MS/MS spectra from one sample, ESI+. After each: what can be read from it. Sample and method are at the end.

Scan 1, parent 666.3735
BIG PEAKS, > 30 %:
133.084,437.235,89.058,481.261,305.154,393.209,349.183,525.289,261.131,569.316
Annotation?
Low-mass fragments fit 89.058 C4H9O2+. Ranked ion formulas (unconfirmed): C35H57NO9P+, score 0.12. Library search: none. Retention 3.9 min.

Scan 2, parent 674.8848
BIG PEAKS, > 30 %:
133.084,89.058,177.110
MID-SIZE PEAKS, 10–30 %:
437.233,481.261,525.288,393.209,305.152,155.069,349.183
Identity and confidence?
Low-mass fragments fit 89.058 C4H9O2+. No formula scored well. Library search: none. Retention 3.9 min.

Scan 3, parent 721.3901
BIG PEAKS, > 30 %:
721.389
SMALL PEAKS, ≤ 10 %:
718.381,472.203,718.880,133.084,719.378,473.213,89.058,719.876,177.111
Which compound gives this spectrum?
Ion formula probably C43H53N4O6+. A better scan would help confirm this. Retention 4.0 min.
Fragment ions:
  721.389 = C43H53N4O6+ precursor
  472.203 = C29H30NO5+

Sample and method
Sample origin: Homo sapiens
MS platform: maXis
Preparation in this study: Feces extracted in 50% MeOH with sulfamethazine, diluted 10x, C18 reversed-phase UHPLC on a Bruker maXis Impact QTOF.
Sample: material: feces; treatment: no buffer; extract: 50% methanol; method: C18 RP-UHPLC, Bruker maXis Impact; clinical group: HIV infection with opioid and methamphetamine addiction
Dataset: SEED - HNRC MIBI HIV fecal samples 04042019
